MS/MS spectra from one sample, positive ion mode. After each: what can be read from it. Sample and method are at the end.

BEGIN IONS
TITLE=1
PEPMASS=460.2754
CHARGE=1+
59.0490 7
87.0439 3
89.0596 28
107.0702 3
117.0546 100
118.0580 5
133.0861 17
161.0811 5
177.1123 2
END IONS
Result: [M+NH4]+ of C19H38O11, probably COC(=O)COCCOCCOCCOCCOCCOCCOCCOCCO. Confidence 0.73. Observed at 415 s.
Possible structures for C19H38O11 [M+NH4]+ (probability): COC(=O)COCCOCCOCCOCCOCCOCCOCCOCCO: 73%; O=C(O)CCOCCOCCOCCOCCOCCOCCOCCOCCO: 5%; not listed: 22%
Fragment ions: 59.0490 C3H7O+; 89.0596 C4H9O2+ (*CCOCCO); 117.0546 C5H9O3+; 133.0861 C6H13O3+ (*CCOCCOCCO); 161.0811 C7H13O4+

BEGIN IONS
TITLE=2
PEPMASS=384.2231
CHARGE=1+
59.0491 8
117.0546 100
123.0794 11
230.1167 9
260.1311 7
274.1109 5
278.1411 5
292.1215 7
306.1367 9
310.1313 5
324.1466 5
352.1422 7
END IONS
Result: Tentatively CCOC(=O)CCOCCOCCOCCOCCOCC(=O)OC (C16H30O9, [M+NH4]+). Likely class: Carboxylic acids and derivatives. This scan alone may not settle the call. Confidence 0.60. Observed at 419 s.
Possible structures for C16H30O9 [M+NH4]+ (probability): CCOC(=O)CCOCCOCCOCCOCCOCC(=O)OC: 60%; not listed: 40%
Fragment ions: 59.0491 C3H7O+; 117.0546 C5H9O3+

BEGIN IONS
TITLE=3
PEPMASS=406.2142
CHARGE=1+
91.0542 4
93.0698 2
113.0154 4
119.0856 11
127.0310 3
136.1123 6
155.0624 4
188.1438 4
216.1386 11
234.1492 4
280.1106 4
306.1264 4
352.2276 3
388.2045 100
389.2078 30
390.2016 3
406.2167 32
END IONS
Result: C23H33ClNO3+; most likely C23H32ClNO3 as [M+H]+. No structure assigned. Confidence 0.89. Observed at 420 s.
Possible structures for C23H32ClNO3 [M+H]+ (probability): halichlorine, CC1C=CC(O)C=C(Cl)CCOC(=O)C2=CCC3CCCC4(CCCC14)N3C2: 18%; not listed: 82%
Fragment ions: 91.0542 C7H7+; 119.0856 C9H11+; 136.1123 C9H14N+; 216.1386 C14H18NO+ (loss of C9H15ClO2); 280.1106 C15H19ClNO2+ (loss of C8H14O); 306.1264 C17H21ClNO2+ (loss of C6H12O); 388.2045 C23H31ClNO2+ (loss of H2O); 406.2167 C23H33ClNO3+ precursor

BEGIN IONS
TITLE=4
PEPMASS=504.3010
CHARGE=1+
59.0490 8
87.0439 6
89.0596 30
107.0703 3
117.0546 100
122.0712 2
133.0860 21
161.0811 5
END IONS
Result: [M+NH4]+ of C21H42O12, probably COC(=O)COCCOCCOCCOCCOCCOCCOCCOCCOCCO. Confidence 0.79. Observed at 420 s.
Possible structures for C21H42O12 [M+NH4]+ (probability): COC(=O)COCCOCCOCCOCCOCCOCCOCCOCCOCCO: 79%; not listed: 21%
Fragment ions: 59.0490 C3H7O+; 87.0439 C4H7O2+; 89.0596 C4H9O2+ (*CCOCCO); 117.0546 C5H9O3+; 133.0860 C6H13O3+ (*CCOCCOCCO); 161.0811 C7H13O4+

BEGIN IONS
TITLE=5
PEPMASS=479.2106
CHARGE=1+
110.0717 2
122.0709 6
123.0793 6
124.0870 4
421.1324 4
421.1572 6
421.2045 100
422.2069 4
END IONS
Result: Tentatively COC(=O)COCCOCCOCCOCCOCCOCCOCCOCC(=O)O (C19H36O12, [M+Na]+). Confidence 0.66. Observed at 428 s.
Possible structures for C19H36O12 [M+Na]+ (probability): COC(=O)COCCOCCOCCOCCOCCOCCOCCOCC(=O)O: 66%; not listed: 34%
Fragment ions: 421.1324 C15H26NaO12+ (loss of C4H10); 421.2045 C17H34NaO10+ (loss of C2H2O2)

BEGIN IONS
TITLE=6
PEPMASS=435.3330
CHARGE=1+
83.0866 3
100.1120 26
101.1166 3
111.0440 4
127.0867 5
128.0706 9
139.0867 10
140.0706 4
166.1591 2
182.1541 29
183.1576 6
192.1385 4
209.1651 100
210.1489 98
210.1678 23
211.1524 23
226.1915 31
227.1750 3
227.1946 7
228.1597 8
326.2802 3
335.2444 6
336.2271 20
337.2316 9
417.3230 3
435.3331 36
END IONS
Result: C24H43N4O3+; most likely C24H42N4O3 as [M+H]+. No structure assigned. Confidence 0.75. Observed at 432 s.
Fragment ions: 100.1120 C6H14N+; 127.0867 C6H11N2O+; 128.0706 C6H10NO2+; 139.0867 C7H11N2O+; 182.1541 C11H20NO+; 192.1385 C12H18NO+; 209.1651 C12H21N2O+; 210.1489 C12H20NO2+; 226.1915 C12H24N3O+; 228.1597 C12H22NO3+; 335.2444 C18H31N4O2+ (loss of C6H12O); 336.2271 C18H30N3O3+ (loss of C6H13N); 435.3331 C24H43N4O3+ precursor

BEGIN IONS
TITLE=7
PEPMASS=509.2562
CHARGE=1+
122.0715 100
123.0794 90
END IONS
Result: The ion is C21H42NaO12+. This ion alone may not settle the call. Observed at 436 s.

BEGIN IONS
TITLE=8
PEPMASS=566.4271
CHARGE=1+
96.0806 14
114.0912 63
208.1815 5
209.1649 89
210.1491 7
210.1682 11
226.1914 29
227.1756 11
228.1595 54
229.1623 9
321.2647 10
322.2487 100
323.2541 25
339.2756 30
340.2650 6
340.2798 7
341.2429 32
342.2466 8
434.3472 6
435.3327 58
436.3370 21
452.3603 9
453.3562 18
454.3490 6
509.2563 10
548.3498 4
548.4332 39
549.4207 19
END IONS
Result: Tentative composition C30H56N5O5+. Confidence 0.64. Observed at 437 s.
Possible structures for C30H55N5O5 [M+H]+ (probability): O=C1CCCCCNC(=O)CCCCCNC(=O)CCCCCNC(=O)CCCCCNC(=O)CCCCCN1: 11%; N#CCCCCCNC(=O)CCCCCNC(=O)CCCCCNC(=O)CCCCCNC(=O)CCCCCO (in silico): 7%; not listed: 82%
Fragment ions: 96.0806 C6H10N+; 114.0912 C6H12NO+; 208.1815 C12H22N3+; 209.1649 C12H21N2O+; 210.1491 C12H20NO2+; 226.1914 C12H24N3O+; 227.1756 C12H23N2O2+; 228.1595 C12H22NO3+; 321.2647 C18H33N4O+; 322.2487 C18H32N3O2+; 339.2756 C18H35N4O2+; 341.2429 C18H33N2O4+; 435.3327 C24H43N4O3+ (loss of C6H13NO2); 452.3603 C24H46N5O3+ (loss of C6H10O2)

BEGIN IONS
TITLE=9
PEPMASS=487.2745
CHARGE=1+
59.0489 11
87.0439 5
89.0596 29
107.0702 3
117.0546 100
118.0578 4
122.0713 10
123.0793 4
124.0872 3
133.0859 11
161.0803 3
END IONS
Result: Tentatively COC(=O)COCCOCCOCCOCCOCCOCCOCCOCCOCCO (C21H42O12, [M+H]+). Likely class: Carboxylic acids and derivatives. Confidence 0.62. Observed at 441 s.
Possible structures for C21H42O12 [M+H]+ (probability): COC(=O)COCCOCCOCCOCCOCCOCCOCCOCCOCCO: 62%; O=C(O)CCOCCOCCOCCOCCOCCOCCOCCOCCOCCO: 7%; not listed: 31%
Fragment ions: 59.0489 C3H7O+; 87.0439 C4H7O2+; 89.0596 C4H9O2+; 117.0546 C5H9O3+; 133.0859 C6H13O3+

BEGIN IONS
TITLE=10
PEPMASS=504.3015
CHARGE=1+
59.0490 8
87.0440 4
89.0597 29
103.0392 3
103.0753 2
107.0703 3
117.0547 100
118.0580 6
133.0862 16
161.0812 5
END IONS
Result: [M+NH4]+ of C21H42O12, probably COC(=O)COCCOCCOCCOCCOCCOCCOCCOCCOCCO. Confidence 0.79. Observed at 443 s.
Possible structures for C21H42O12 [M+NH4]+ (probability): COC(=O)COCCOCCOCCOCCOCCOCCOCCOCCOCCO: 79%; not listed: 21%
Fragment ions: 59.0490 C3H7O+; 87.0440 C4H7O2+; 89.0597 C4H9O2+ (*CCOCCO); 117.0547 C5H9O3+; 133.0862 C6H13O3+ (*CCOCCOCCO); 161.0812 C7H13O4+

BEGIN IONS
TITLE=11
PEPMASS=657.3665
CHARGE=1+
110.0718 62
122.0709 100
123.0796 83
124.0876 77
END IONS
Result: [M+Na]+ of C28H58O15, probably HO-PEG14-OH, OCCOCCOCCOCCOCCOCCOCCOCCOCCOCCOCCOCCOCCOCCO. This ion alone may not settle the call. Confidence 0.80. Observed at 450 s.
Fragment ions: 123.0796 C8H11O+

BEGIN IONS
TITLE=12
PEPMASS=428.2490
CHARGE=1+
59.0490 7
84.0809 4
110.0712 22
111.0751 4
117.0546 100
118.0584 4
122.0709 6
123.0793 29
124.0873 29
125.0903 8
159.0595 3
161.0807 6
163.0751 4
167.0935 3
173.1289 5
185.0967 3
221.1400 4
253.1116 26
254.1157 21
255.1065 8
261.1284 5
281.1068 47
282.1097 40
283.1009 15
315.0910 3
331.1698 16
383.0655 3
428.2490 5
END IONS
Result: Tentative composition C18H38NO10+. This scan alone may not settle the call. Observed at 453 s.

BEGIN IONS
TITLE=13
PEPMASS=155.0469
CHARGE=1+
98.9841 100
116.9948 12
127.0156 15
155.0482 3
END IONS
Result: [M+H]+ of C4H11O4P, probably Diethyl hydrogen phosphate, CCOP(=O)(O)OCC. Confidence 0.89. Observed at 458 s.
Possible structures for C4H11O4P [M+H]+ (probability): Diethyl hydrogen phosphate, CCOP(=O)(O)OCC: 89%; not listed: 11%
Fragment ions: 98.9841 H4O4P+ (loss of C4H8); 127.0156 C2H8O4P+ (loss of C2H4); 155.0482 C4H12O4P+ precursor

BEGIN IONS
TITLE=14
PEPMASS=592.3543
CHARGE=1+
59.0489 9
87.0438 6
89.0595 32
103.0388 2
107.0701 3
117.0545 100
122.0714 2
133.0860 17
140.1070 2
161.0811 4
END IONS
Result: [M+NH4]+ of C25H50O14, probably COC(=O)COCCOCCOCCOCCOCCOCCOCCOCCOCCOCCOCCO. Confidence 0.73. Observed at 459 s.
Possible structures for C25H50O14 [M+NH4]+ (probability): COC(=O)COCCOCCOCCOCCOCCOCCOCCOCCOCCOCCOCCO: 73%; not listed: 27%
Fragment ions: 59.0489 C3H7O+; 87.0438 C4H7O2+; 89.0595 C4H9O2+ (*CCOCCO); 117.0545 C5H9O3+; 133.0860 C6H13O3+ (*CCOCCOCCO); 161.0811 C7H13O4+

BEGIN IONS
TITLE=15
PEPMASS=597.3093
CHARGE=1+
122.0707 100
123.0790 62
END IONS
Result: Tentatively COC(=O)COCCOCCOCCOCCOCCOCCOCCOCCOCCOCCOCCO (C25H50O14, [M+Na]+). This ion alone may not settle the call. Confidence 0.69. Observed at 459 s.
Fragment ions: 123.0790 C6H12NaO+

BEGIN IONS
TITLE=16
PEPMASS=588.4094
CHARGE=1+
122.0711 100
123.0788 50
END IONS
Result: Tentatively O=C1CCCCCNC(=O)CCCCCNC(=O)CCCCCNC(=O)CCCCCNC(=O)CCCCCN1 (C30H55N5O5, [M+Na]+). This ion alone may not settle the call. Confidence 0.53. Observed at 461 s.
Fragment ions: 122.0711 C6H8N3+

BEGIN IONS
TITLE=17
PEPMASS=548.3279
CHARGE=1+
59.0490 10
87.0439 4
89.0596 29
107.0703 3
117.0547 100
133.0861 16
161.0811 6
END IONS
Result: [M+NH4]+ of C23H46O13, probably COC(=O)COCCOCCOCCOCCOCCOCCOCCOCCOCCOCCO. Confidence 0.73. Observed at 464 s.
Possible structures for C23H46O13 [M+NH4]+ (probability): COC(=O)COCCOCCOCCOCCOCCOCCOCCOCCOCCOCCO: 73%; O=C(O)CCOCCOCCOCCOCCOCCOCCOCCOCCOCCOCCO: 4%; not listed: 23%
Fragment ions: 59.0490 C3H7O+; 87.0439 C4H7O2+; 89.0596 C4H9O2+ (*CCOCCO); 117.0547 C5H9O3+; 133.0861 C6H13O3+ (*CCOCCOCCO); 161.0811 C7H13O4+

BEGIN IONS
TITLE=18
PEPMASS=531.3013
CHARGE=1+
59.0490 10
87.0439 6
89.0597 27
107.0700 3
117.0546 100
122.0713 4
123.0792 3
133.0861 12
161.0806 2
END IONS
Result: Tentatively COC(=O)COCCOCCOCCOCCOCCOCCOCCOCCOCCOCCO (C23H46O13, [M+H]+). Confidence 0.68. Observed at 465 s.
Possible structures for C23H46O13 [M+H]+ (probability): COC(=O)COCCOCCOCCOCCOCCOCCOCCOCCOCCOCCO: 68%; O=C(O)CCOCCOCCOCCOCCOCCOCCOCCOCCOCCOCCO: 3%; not listed: 29%
Fragment ions: 59.0490 C3H7O+; 87.0439 C4H7O2+; 89.0597 C4H9O2+; 117.0546 C5H9O3+; 133.0861 C6H13O3+

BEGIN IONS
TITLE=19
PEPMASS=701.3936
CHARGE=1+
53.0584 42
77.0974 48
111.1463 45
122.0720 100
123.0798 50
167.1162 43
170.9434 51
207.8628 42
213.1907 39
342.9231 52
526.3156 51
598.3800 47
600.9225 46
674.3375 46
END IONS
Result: The ion is C30H62NaO16+. This ion alone may not settle the call. Observed at 468 s.

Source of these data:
Source given for the study: environmental samples
Instrument: Q Exactive
Preparation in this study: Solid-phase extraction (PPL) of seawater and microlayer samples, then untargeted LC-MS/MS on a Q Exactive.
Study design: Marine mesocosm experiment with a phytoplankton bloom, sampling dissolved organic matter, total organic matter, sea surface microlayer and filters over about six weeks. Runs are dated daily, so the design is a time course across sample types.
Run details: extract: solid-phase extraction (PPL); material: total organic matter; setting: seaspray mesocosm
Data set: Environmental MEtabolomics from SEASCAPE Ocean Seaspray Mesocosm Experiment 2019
